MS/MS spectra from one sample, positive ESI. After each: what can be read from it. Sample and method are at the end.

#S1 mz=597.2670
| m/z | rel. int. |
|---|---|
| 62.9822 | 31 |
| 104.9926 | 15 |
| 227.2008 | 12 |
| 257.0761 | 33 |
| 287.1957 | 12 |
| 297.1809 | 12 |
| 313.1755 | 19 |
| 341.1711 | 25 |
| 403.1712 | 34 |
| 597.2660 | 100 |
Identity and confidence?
No confident match or formula. RT 569 s.

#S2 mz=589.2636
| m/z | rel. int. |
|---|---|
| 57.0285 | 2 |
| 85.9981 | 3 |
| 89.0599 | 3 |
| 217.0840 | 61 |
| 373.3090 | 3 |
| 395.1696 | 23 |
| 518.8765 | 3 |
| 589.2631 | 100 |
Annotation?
By mass alone: 89.0599 C4H9O2+. Tentative formulas, best first: C31H41O11+ (76% of fragment height). RT 576 s.

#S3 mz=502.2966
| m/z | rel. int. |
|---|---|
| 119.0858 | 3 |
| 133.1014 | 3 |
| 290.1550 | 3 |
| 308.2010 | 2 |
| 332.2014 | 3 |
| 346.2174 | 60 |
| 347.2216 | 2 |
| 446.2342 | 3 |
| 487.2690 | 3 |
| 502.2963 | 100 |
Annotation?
Tentative formulas, best first: C32H40NO4+ (97% of fragment height). Under C32H40NO4+: main product ions: 446.2342 C28H32NO4+, 346.2174 C24H28NO+, 332.2014 C23H26NO+, 308.2010 C21H26NO+, 290.1550 C20H20NO+, 133.1014 C10H13+, 119.0858 C9H11+. RT 587 s.

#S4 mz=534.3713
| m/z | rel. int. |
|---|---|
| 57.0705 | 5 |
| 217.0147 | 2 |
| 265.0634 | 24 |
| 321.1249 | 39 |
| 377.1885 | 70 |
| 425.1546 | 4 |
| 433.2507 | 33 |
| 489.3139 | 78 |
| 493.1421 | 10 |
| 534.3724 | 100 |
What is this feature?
Mass differences fit C2H7N to 489.3139. Tentative formulas, best first: C31H53NO4P+ (84% of fragment height). If right, neutral C31H52NO4P, [M+H]+. Under C31H53NO4P+: fragments: 489.3139 C29H46O4P+, 433.2507 C25H38O4P+, 377.1885 C21H30O4P+, 321.1249 C17H22O4P+, 57.0705 C4H9+. RT 648 s.

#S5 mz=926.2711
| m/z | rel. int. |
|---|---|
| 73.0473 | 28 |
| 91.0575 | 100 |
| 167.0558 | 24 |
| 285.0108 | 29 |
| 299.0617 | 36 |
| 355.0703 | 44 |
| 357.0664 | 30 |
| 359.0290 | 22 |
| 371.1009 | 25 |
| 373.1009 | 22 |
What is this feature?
Reads as siloxane background ion. RT 674 s.

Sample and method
Organisms in the study include: Phaeomoniella chlamydospora, Phaeoacremonium aleophilum, Eutypa lata
Instrument: Q Exactive
This injection: material: fungal culture extract
Title: Fungal Siderophores
